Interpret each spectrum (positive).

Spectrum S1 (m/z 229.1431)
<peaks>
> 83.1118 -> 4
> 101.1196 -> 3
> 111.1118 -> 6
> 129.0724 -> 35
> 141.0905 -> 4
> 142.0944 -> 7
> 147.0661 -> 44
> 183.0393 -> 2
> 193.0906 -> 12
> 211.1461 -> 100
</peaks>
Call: Composition C12H21O4+; not identified further. A better scan would help confirm this. Some main peaks are unassigned, so the spectrum may be mixed. RT 5.5 min.

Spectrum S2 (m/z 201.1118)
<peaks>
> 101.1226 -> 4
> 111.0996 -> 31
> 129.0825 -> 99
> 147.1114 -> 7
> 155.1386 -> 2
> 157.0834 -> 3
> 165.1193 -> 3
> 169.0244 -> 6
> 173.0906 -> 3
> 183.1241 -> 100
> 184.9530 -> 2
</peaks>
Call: Best ion formula, uncertain: C10H17O4+. A better scan would help confirm this. Some main peaks are unassigned, so the spectrum may be mixed. RT 5.5 min.

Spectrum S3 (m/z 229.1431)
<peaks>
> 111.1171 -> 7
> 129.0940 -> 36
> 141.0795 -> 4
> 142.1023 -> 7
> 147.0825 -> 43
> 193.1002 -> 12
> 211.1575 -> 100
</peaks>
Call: Best ion formula, uncertain: C12H21O4+. A better scan would help confirm this. Some main peaks are unassigned, so the spectrum may be mixed. RT 5.6 min.

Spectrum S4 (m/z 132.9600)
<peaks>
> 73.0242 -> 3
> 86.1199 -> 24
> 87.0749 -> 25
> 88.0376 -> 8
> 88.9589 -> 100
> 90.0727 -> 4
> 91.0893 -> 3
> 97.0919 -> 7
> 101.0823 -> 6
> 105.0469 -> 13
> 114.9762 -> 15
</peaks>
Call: Reads as inorganic or metal-containing ion. A better scan would help confirm this. Estimated probability 0.78. RT 5.6 min.

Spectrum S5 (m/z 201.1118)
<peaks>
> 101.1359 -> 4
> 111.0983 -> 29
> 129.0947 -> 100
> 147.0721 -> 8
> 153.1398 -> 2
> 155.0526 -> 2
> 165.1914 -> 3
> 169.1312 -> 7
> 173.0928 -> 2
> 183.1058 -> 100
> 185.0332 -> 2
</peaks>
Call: Best ion formula, uncertain: C10H17O4+. A better scan would help confirm this. Some main peaks are unassigned, so the spectrum may be mixed. RT 5.6 min.

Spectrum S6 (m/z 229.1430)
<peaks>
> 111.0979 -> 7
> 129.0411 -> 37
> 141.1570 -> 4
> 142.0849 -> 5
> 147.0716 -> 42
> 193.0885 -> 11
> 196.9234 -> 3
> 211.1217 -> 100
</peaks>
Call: Best ion formula, uncertain: C12H21O4+. A better scan would help confirm this. Some main peaks are unassigned, so the spectrum may be mixed. RT 5.6 min.

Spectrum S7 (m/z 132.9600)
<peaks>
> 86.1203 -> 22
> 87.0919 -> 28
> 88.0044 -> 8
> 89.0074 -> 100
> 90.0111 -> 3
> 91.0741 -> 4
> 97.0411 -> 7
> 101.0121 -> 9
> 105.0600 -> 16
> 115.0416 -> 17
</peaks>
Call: Reads as inorganic or metal-containing ion. A better scan would help confirm this. Estimated probability 0.78. RT 5.6 min.

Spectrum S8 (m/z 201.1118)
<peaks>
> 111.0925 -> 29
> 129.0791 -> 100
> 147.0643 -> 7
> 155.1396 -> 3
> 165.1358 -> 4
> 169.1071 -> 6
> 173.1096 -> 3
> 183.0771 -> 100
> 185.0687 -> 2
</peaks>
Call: Best ion formula, uncertain: C10H17O4+. A better scan would help confirm this. Some main peaks are unassigned, so the spectrum may be mixed. RT 5.6 min.

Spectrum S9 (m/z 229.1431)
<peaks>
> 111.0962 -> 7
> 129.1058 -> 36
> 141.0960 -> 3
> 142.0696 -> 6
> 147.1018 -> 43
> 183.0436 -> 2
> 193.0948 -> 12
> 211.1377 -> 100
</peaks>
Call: Best ion formula, uncertain: C12H21O4+. A better scan would help confirm this. Some main peaks are unassigned, so the spectrum may be mixed. RT 5.6 min.

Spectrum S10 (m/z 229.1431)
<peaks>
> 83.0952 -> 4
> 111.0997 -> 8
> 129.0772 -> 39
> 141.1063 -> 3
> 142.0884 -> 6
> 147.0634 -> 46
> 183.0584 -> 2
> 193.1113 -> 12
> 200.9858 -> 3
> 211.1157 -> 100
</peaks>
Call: Best ion formula, uncertain: C12H21O4+. A better scan would help confirm this. Some main peaks are unassigned, so the spectrum may be mixed. RT 5.6 min.

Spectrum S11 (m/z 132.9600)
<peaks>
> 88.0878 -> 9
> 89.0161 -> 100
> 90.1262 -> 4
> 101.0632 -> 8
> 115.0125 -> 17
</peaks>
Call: Reads as inorganic or metal-containing ion. A better scan would help confirm this. Estimated probability 0.78. RT 5.6 min.

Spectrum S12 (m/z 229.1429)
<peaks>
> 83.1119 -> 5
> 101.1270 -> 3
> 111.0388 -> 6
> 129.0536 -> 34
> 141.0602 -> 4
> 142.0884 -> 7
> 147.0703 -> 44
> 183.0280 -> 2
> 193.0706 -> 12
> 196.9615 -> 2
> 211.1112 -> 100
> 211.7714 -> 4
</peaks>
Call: Composition C12H21O4+; not identified further. A better scan would help confirm this. Some main peaks are unassigned, so the spectrum may be mixed. RT 5.6 min.

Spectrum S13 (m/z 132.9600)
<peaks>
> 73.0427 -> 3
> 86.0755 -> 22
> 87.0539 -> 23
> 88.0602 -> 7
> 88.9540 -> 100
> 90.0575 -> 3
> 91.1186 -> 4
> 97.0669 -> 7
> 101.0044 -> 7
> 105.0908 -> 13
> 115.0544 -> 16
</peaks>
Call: Reads as inorganic or metal-containing ion. A better scan would help confirm this. Estimated probability 0.78. RT 5.6 min.

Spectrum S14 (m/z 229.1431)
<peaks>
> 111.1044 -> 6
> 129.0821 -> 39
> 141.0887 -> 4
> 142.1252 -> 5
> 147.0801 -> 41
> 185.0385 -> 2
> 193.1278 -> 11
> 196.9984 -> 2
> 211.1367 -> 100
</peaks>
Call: C12H21O4+; most likely C12H20O4 as [M+H]+. No structure assigned. Some main peaks are unassigned, so the spectrum may be mixed. RT 5.6 min.

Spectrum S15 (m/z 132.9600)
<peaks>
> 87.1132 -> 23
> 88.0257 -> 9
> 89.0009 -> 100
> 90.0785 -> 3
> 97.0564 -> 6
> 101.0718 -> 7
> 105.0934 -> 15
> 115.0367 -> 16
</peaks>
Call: Reads as inorganic or metal-containing ion. A better scan would help confirm this. Estimated probability 0.78. RT 5.7 min.

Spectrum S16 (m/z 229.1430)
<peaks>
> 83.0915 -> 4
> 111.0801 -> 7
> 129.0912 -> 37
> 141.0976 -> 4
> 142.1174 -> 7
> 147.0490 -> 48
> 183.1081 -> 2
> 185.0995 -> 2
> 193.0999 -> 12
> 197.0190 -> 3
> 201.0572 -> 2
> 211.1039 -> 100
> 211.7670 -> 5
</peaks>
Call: Best ion formula, uncertain: C12H21O4+. A better scan would help confirm this. Some main peaks are unassigned, so the spectrum may be mixed. RT 5.7 min.

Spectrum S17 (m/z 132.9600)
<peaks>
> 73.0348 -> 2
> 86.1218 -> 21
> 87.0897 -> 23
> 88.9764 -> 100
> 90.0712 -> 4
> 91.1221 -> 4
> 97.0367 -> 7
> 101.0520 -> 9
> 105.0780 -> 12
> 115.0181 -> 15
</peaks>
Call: Reads as inorganic or metal-containing ion. A better scan would help confirm this. Estimated probability 0.78. RT 5.7 min.

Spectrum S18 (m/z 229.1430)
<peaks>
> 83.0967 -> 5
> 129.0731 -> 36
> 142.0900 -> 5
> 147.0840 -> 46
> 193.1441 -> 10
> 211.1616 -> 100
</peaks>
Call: Best ion formula, uncertain: C12H21O4+. A better scan would help confirm this. Some main peaks are unassigned, so the spectrum may be mixed. RT 5.7 min.

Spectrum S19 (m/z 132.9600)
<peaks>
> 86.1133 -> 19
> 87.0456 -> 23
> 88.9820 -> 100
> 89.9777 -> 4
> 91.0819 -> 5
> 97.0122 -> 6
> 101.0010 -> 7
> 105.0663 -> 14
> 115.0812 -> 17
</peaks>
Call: Reads as inorganic or metal-containing ion. A better scan would help confirm this. Estimated probability 0.78. RT 5.7 min.

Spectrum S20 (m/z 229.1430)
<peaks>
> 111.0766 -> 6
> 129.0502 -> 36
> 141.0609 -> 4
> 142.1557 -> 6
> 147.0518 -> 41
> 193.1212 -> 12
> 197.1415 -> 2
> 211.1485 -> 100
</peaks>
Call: Composition C12H21O4+; not identified further. A better scan would help confirm this. Some main peaks are unassigned, so the spectrum may be mixed. RT 5.7 min.

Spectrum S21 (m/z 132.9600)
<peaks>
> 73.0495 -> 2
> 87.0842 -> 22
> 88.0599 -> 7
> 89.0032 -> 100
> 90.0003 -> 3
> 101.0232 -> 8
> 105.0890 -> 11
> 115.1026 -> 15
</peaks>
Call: Reads as inorganic or metal-containing ion. A better scan would help confirm this. Estimated probability 0.78. RT 5.7 min.

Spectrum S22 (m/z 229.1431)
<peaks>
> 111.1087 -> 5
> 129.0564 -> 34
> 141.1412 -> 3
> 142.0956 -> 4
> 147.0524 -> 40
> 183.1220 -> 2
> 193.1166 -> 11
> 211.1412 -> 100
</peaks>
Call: Best ion formula, uncertain: C12H21O4+. A better scan would help confirm this. Some main peaks are unassigned, so the spectrum may be mixed. RT 5.7 min.

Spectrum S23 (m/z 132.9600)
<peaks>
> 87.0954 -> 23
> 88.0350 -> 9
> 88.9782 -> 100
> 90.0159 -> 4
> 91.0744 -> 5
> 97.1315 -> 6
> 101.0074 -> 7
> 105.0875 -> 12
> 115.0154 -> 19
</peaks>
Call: Reads as inorganic or metal-containing ion. A better scan would help confirm this. Estimated probability 0.78. RT 5.7 min.

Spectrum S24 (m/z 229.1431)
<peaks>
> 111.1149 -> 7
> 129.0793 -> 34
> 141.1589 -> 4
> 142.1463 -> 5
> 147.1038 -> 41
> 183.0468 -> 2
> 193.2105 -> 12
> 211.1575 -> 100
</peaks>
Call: Composition C12H21O4+; not identified further. A better scan would help confirm this. Some main peaks are unassigned, so the spectrum may be mixed. RT 5.7 min.

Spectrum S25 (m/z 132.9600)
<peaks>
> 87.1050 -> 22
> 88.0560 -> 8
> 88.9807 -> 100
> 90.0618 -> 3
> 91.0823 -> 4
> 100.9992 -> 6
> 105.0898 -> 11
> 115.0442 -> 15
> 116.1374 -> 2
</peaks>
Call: Reads as inorganic or metal-containing ion. A better scan would help confirm this. Estimated probability 0.78. RT 5.7 min.

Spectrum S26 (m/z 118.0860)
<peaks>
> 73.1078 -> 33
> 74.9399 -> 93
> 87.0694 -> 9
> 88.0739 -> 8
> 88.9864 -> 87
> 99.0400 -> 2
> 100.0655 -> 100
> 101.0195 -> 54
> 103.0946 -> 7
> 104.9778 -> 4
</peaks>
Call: Best ion formula, uncertain: C5H12NO2+. Some main peaks are unassigned, so the spectrum may be mixed. RT 5.8 min.

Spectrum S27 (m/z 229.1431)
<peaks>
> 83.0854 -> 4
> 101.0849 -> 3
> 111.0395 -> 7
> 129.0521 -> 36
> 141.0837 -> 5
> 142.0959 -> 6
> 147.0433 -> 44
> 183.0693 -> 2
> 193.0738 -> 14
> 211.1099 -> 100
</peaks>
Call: Best ion formula, uncertain: C12H21O4+. A better scan would help confirm this. Some main peaks are unassigned, so the spectrum may be mixed. RT 5.8 min.

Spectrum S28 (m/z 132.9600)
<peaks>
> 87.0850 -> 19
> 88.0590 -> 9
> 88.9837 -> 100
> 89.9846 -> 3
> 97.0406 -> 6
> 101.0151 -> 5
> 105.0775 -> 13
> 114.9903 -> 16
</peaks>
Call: Reads as inorganic or metal-containing ion. A better scan would help confirm this. Estimated probability 0.78. RT 5.8 min.

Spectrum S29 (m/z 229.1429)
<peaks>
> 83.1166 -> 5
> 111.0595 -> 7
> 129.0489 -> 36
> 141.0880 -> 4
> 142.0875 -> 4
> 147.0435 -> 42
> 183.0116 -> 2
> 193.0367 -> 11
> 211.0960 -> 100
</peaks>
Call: Best ion formula, uncertain: C12H21O4+. A better scan would help confirm this. Some main peaks are unassigned, so the spectrum may be mixed. RT 5.8 min.

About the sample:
Organism or sample type: Homo sapiens
MS platform: LTQ Orbitrap Velos (Thermo Scientific)
Study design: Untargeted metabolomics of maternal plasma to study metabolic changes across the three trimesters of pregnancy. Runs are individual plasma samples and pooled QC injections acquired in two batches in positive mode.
Material: maternal plasma
Project: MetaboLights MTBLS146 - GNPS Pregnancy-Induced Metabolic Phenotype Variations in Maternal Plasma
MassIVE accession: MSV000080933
